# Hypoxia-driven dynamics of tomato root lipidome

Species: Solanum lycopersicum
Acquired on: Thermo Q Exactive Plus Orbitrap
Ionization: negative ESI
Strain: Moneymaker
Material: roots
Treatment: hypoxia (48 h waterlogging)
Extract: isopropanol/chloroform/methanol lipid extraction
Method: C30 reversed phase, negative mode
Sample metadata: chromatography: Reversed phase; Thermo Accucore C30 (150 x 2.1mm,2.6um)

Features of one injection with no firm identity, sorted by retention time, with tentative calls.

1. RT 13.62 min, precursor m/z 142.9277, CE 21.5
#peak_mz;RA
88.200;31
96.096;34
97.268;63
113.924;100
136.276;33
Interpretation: Likely inorganic or metal-containing ion. A better scan would help confirm this. (p = 0.78) The spectrum may be mixed.

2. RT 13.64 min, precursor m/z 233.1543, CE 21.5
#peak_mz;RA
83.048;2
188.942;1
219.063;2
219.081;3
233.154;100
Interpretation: Best ion formula, uncertain: C15H21O2-. A better scan would help confirm this.

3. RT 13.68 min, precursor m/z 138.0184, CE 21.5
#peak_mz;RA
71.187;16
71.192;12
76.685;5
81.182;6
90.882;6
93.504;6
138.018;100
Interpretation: Likely inorganic or metal-containing ion. A better scan would help confirm this. (p = 0.78)
